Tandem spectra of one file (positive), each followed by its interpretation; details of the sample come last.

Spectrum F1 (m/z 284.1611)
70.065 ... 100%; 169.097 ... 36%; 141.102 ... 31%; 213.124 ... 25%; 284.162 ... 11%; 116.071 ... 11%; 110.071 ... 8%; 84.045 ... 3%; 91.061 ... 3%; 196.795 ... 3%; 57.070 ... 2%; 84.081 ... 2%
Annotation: Likely Ala-Pro-Pro, CC(N)C(=O)N1CCCC1C(=O)N1CCCC1C(=O)O or a close isomer (C13H21N3O4, [M+H]+). Confidence 0.78. Retention 84 s.
Structure candidates for C13H21N3O4 [M+H]+, most likely first: Ala-Pro-Pro, CC(N)C(=O)N1CCCC1C(=O)N1CCCC1C(=O)O (0.78); other (0.22)
Annotated peaks: 70.065 = C4H8N+; 110.071 = C5H8N3+; 116.071 = C5H10NO2+; 141.102 = C7H13N2O+; 169.097 = C8H13N2O2+; 213.124 = C10H17N2O3+; 284.162 = C13H22N3O4+ (precursor)

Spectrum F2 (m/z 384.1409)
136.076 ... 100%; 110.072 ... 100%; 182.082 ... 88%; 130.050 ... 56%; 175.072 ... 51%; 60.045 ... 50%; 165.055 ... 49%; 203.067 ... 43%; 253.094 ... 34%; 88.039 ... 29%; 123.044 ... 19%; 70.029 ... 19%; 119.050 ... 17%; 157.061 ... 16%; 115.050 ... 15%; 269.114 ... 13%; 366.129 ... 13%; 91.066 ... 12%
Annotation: Tentatively Asp-Ser-Tyr, NC(CC(=O)O)C(=O)NC(CO)C(=O)NC(Cc1ccc(O)cc1)C(=O)O or a related isomer (C16H21N3O8, [M+H]+). Confidence 0.55. Retention 84 s.
Structure candidates for C16H21N3O8 [M+H]+, most likely first: Asp-Ser-Tyr, NC(CC(=O)O)C(=O)NC(CO)C(=O)NC(Cc1ccc(O)cc1)C(=O)O (0.55); other (0.45)
Annotated peaks: 60.045 = C2H6NO+; 70.029 = C3H4NO+; 88.039 = C3H6NO2+; 110.072 = C5H8N3+; 115.050 = C4H7N2O2+; 119.050 = C8H7O+; 123.044 = C7H7O2+; 130.050 = C5H8NO3+; 136.076 = C8H10NO+; 157.061 = C6H9N2O3+; 165.055 = C9H9O3+; 175.072 = C6H11N2O4+; 182.082 = C9H12NO3+; 203.067 = C7H11N2O5+; 253.094 = C12H15NO5+•; 269.114 = C12H17N2O5+

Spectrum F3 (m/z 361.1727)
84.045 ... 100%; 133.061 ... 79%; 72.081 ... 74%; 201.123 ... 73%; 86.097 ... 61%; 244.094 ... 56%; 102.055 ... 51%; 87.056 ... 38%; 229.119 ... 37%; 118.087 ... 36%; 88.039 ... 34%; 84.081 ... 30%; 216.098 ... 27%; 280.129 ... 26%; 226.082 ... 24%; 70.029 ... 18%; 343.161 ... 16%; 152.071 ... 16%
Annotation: Tentatively Glu-Val-Asn, CC(C)C(NC(=O)C(N)CCC(=O)O)C(=O)NC(CC(N)=O)C(=O)O or a related isomer (C14H24N4O7, [M+H]+). Confidence 0.51. Retention 83 s.
Annotated peaks: 70.029 = C3H4NO+; 72.081 = C4H10N+; 84.045 = C4H6NO+; 84.081 = C5H10N+; 86.097 = C5H12N+; 87.056 = C3H7N2O+; 88.039 = C3H6NO2+; 102.055 = C4H8NO2+; 118.087 = C5H12NO2+; 133.061 = C4H9N2O3+; 152.071 = C8H10NO2+; 201.123 = C9H17N2O3+; 216.098 = C8H14N3O4+; 226.082 = C9H12N3O4+; 229.119 = C10H17N2O4+; 244.094 = C9H14N3O5+; 280.129 = C13H18N3O4+; 343.161 = C14H23N4O6+

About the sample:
Sample origin: Homo sapiens
Instrument: Q Exactive
Clinical group: cystic fibrosis
Treatment: before Trikafta
Dataset: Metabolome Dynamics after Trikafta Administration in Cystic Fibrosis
Tags: Cystic fibrosis, TRIKAFTA
